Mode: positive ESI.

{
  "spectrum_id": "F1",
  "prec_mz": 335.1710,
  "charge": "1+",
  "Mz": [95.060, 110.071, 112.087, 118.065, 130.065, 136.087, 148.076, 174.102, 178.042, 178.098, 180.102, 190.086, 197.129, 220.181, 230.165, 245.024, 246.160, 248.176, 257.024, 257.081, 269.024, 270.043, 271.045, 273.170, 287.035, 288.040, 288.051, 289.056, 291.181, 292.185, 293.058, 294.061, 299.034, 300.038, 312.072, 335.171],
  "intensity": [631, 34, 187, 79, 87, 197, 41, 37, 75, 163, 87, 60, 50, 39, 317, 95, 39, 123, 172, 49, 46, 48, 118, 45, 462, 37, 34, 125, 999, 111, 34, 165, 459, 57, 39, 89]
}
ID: Precursor loses CO2 to 291.181. Small ions: 136.087 C7H10N3+, 130.065 C9H8N+, 118.065 C8H8N+, 112.087 C5H10N3+, 95.060 C5H7N2+. It comes off at 1.6 min.

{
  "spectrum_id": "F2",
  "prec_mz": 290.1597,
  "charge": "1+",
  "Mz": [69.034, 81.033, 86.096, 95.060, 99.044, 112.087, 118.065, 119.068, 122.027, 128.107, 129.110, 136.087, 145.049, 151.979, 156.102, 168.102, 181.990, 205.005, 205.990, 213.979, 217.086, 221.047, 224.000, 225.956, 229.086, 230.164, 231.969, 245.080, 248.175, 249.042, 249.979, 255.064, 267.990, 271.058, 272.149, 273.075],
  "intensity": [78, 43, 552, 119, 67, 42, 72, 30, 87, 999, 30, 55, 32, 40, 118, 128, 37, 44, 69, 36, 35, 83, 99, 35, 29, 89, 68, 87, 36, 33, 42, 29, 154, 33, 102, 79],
  "ann": ["C4H5O+", "C5H5O+", "C5H12N+", "", "C5H7O2+", "", "C8H8N+", "", "", "C7H14NO+", "", "", "", "", "C8H14NO2+", "C9H14NO2+", "", "", "", "", "", "", "", "", "", "", "", "", "", "", "", "", "", "", "C13H22NO5+", ""]
}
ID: C13H24NO6+; most likely C13H23NO6 as [M+H]+. No structure assigned. It comes off at 1.6 min.

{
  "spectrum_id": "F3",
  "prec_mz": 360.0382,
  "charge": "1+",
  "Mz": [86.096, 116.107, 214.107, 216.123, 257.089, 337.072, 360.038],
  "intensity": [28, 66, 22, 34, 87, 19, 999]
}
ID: Small ions: 116.107 C6H14NO+, 86.096 C5H12N+. Often a marker: 86.096 (leucine or isoleucine immonium); isomers are possible. It comes off at 1.5 min.

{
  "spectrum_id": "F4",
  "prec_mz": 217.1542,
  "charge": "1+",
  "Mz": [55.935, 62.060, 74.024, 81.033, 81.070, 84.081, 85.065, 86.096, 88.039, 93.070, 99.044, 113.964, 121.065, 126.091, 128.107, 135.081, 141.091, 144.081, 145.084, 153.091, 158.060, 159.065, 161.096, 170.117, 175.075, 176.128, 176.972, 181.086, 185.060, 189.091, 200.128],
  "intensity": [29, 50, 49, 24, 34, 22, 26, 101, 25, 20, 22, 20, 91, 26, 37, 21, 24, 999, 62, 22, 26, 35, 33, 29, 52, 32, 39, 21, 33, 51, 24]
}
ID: Tentative composition C10H21N2O3+. This spectrum alone may not be enough to confirm it. Much of the strong signal is not assigned to this ion. It comes off at 1.5 min.

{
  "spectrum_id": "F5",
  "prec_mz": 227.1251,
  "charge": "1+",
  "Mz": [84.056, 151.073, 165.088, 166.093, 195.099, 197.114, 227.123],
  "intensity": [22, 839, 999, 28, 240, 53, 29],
  "ann": ["", "", "C6H9N6+", "", "C7H11N6O+", "C7H13N6O+", "C8H15N6O2+ (precursor)"]
}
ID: Tentative composition C8H15N6O2+. Another ion of the same compound would help confirm this. It comes off at 1.5 min.

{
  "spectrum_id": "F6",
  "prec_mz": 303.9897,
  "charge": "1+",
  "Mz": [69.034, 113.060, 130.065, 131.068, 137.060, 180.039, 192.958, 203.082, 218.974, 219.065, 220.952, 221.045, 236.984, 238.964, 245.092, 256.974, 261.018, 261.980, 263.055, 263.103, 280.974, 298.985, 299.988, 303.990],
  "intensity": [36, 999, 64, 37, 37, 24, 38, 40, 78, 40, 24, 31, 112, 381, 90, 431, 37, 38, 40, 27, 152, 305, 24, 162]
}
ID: Tentative composition C13H9Cl2NNaO2+. Another ion of the same compound would help confirm this. It comes off at 1.6 min.

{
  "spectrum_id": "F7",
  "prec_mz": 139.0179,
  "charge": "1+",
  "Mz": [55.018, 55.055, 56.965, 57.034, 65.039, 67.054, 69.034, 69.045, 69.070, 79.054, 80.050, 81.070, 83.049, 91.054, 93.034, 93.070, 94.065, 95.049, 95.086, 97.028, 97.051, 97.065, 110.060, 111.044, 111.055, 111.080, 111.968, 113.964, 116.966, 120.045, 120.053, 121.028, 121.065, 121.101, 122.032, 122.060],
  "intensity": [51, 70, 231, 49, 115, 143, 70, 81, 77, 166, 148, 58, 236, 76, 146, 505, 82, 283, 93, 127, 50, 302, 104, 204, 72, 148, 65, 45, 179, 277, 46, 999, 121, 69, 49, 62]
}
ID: Small ions: 65.039 C5H5+, 55.055 C4H7+. It comes off at 1.6 min.

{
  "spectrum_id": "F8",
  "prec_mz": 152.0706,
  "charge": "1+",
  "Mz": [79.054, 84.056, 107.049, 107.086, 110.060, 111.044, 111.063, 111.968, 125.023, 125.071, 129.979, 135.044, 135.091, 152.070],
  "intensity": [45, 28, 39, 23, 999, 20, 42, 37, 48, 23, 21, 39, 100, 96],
  "ann": ["C6H7+", "", "", "", "C6H8NO+", "", "", "", "", "", "", "", "", "C8H10NO2+ (precursor)"]
}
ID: [M+H]+ of C8H9NO2; best candidate, uncertain: Acetaminophen, CC(=O)Nc1ccc(O)cc1. It comes off at 1.6 min.
Possible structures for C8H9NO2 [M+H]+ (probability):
- Acetaminophen, CC(=O)Nc1ccc(O)cc1 (0.51)
- 3-Acetamidophenol, CC(=O)Nc1cccc(O)c1 (0.13)
- N-(6-oxocyclohexa-1,4-dien-1-yl)acetamide, CC(=O)NC1=CCC=CC1=O (0.03)
- something else (0.33)

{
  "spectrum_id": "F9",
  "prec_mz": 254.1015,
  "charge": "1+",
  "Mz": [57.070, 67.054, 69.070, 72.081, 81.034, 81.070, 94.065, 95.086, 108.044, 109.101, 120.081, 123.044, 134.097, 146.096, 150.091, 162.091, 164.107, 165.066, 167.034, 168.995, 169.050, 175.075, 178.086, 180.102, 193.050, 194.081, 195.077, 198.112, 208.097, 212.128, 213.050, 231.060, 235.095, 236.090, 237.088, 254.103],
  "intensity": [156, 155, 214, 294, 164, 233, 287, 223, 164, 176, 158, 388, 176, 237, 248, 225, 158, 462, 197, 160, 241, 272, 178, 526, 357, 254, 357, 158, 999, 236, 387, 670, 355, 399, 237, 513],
  "ann": ["C4H9+", "C5H7+", "C5H9+", "C4H10N+", "C5H5O+", "C6H9+", "C6H8N+", "C7H11+", "C6H6NO+", "C8H13+", "C8H10N+", "C7H7O2+", "C9H12N+", "C10H12N+", "C9H12NO+", "C10H12NO+", "C10H14NO+", "", "C8H7O4+", "", "C8H9O4+", "C11H11O2+", "C10H12NO2+", "C10H14NO2+", "C10H9O4+", "C10H12NO3+", "", "C10H16NO3+", "C11H14NO3+", "", "", "", "", "", "", "C12H16NO5+ (precursor)"]
}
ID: C12H16NO5+; most likely C12H15NO5 as [M+H]+. No structure assigned. A better scan would help confirm this. It comes off at 1.5 min.
Possible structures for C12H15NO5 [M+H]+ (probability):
- O=C(O)CCCn1c(O)c2c(c1O)C1CCC2O1 (0.17)
- something else (0.83)

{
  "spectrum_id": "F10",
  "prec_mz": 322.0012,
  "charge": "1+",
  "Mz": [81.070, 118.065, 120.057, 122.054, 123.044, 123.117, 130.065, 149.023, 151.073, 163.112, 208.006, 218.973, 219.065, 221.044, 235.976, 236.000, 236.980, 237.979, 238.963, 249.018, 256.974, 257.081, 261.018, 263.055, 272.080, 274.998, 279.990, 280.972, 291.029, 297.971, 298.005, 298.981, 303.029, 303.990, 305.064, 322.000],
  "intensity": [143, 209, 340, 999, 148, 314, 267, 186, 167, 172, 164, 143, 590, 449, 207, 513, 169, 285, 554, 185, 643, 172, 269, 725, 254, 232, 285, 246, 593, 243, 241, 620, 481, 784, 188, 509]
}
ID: Precursor loses H2O to 303.990, C2H2O to 279.990, C3H2O3 to 236.000. Small ions: 118.065 C8H8N+, 81.070 C6H9+. It comes off at 1.6 min.

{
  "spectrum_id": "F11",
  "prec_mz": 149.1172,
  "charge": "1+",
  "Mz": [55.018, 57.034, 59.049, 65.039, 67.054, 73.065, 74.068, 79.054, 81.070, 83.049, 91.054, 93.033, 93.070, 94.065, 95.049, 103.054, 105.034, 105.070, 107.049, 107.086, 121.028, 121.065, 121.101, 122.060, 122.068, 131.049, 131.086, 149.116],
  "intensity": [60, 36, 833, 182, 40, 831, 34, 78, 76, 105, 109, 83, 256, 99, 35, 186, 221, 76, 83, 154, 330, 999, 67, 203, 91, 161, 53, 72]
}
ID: C7H17O3+; most likely C7H16O3 as [M+H]+. No structure assigned. It comes off at 1.5 min.

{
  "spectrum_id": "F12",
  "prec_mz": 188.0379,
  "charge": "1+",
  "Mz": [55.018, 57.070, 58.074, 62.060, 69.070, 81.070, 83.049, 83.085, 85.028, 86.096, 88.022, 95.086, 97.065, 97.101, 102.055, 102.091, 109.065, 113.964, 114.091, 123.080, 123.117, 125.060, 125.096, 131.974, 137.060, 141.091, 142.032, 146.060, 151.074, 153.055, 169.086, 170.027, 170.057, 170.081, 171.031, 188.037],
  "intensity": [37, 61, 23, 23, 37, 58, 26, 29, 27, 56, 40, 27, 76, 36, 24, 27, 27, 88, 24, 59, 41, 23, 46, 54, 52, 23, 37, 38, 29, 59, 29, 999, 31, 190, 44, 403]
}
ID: Precursor loses H2O to 170.027. Tentative formulas, best first: C7H10NO3S+ 0.51. The first would be C7H9NO3S as [M+H]+. Under C7H10NO3S+: main product ions: 170.027 C7H8NO2S+, 131.974 C3H2NO3S+, 113.964 C3NO2S+, 97.065 C6H9O+, 81.070 C6H9+, 57.070 C4H9+. It comes off at 1.6 min.

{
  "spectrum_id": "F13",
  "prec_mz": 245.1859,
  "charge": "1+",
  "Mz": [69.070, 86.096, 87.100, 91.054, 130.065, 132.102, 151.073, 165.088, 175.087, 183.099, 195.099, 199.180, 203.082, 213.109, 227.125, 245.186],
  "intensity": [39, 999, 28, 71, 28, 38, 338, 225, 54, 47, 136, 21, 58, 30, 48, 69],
  "ann": ["", "C5H12N+", "", "C7H7+", "", "", "", "", "", "", "", "", "", "", "", "C12H25N2O3+ (precursor)"]
}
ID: [M+H]+ of C12H24N2O3; a weak lead is H-Leu-Ile-OH, CCC(C)C(NC(=O)C(N)CC(C)C)C(=O)O or something close to it. Likely class: Carboxylic acids and derivatives. It comes off at 1.5 min.
Possible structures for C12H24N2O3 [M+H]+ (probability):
- Isoleucylisoleucine, CCC(C)C(N)C(=O)NC(C(=O)O)C(C)CC (0.09)
- H-Leu-Ile-OH, CCC(C)C(NC(=O)C(N)CC(C)C)C(=O)O (0.08)
- Leucylleucine, CC(C)CC(N)C(=O)NC(CC(C)C)C(=O)O (0.07)
- H-Ile-Leu-OH, CCC(C)C(N)C(=O)NC(CC(C)C)C(=O)O (0.05)
- something else (0.71)

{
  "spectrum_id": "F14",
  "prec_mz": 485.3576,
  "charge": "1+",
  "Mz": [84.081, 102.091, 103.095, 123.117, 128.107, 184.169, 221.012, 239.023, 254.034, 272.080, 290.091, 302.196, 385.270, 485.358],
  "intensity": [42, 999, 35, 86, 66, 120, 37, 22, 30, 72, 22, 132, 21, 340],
  "ann": ["C5H10N+ tetrahydropyridinium (piperidine type)", "C5H12NO+", "", "C9H15+", "C7H14NO+", "C11H22NO+ (*C1CC(C)(C)N(CCO)C(C)(C)C1)", "", "", "", "", "", "C15H28NO5+ (*OC(=O)CCC(=O)OC1CC(C)(C)N(CCO)C(C)(C)C1)", "", "C26H49N2O6+ (precursor)"]
}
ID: Likely CC1(C)CC(OC(=O)CCC(=O)OC2CC(C)(C)N(CCO)C(C)(C)C2)CC(C)(C)N1CCO (C26H48N2O6, [M+H]+). Likely class: Piperidines. It comes off at 1.5 min.
Possible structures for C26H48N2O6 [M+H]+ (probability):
- CC1(C)CC(OC(=O)CCC(=O)OC2CC(C)(C)N(CCO)C(C)(C)C2)CC(C)(C)N1CCO (0.71)
- CCON1C(C)(C)CC(OC(=O)CCC(=O)OC2CC(C)(C)N(OCC)C(C)(C)C2)CC1(C)C (0.04)
- something else (0.25)

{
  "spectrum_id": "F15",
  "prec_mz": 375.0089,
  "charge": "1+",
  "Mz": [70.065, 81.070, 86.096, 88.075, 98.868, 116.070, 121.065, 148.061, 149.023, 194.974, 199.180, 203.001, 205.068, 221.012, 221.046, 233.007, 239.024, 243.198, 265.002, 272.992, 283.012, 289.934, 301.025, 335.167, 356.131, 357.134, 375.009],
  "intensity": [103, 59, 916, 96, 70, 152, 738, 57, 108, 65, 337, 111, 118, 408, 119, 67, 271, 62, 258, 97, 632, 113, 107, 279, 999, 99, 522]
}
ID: Small ions: 148.061 C5H10NO4+, 121.065 C8H9O+, 116.070 C5H10NO2+, 88.075 C4H10NO+, 86.096 C5H12N+, 81.070 C6H9+, 70.065 C4H8N+. Often a marker: 86.096 (leucine or isoleucine immonium); isomers are possible. It comes off at 1.5 min.

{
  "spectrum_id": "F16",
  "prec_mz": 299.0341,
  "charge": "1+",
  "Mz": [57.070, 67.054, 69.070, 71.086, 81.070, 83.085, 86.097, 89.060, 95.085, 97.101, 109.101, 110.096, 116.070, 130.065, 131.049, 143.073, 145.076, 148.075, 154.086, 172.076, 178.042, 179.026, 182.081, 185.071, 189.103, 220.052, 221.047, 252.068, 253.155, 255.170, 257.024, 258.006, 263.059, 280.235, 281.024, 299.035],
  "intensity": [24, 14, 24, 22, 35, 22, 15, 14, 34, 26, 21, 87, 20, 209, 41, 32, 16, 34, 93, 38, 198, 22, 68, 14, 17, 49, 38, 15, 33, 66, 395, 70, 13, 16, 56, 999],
  "ann": ["C4H9+", "", "C5H9+", "C5H11+", "C6H9+", "C6H11+", "", "", "C7H11+", "", "", "C7H12N+", "C5H10NO2+", "C9H8N+", "C9H7O+", "", "C9H9N2+", "C9H10NO+", "C8H12NO2+", "C11H10NO+", "C10H9ClN+", "C10H8ClO+", "", "", "C11H13N2O+", "C12H11ClNO+", "C11H10ClN2O+", "", "", "", "C11H11Cl2N2O+", "", "", "", "C13H11Cl2N2O+", "C13H13Cl2N2O2+ (precursor)"]
}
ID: C13H13Cl2N2O2+; most likely C13H12Cl2N2O2 as [M+H]+. No structure assigned. It comes off at 1.5 min.

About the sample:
Source: Alternaria
Instrument: Q Exactive
Study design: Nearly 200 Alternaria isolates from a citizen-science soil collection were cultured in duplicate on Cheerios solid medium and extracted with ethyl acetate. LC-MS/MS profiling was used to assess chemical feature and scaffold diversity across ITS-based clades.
Material: fungal culture extract
Extract: ethyl acetate
Method: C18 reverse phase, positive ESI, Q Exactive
Time: 3 weeks
Dataset: Chemical and Genetic Fungal Diversity
Keywords: LCMS, ALTERNARIA
MassIVE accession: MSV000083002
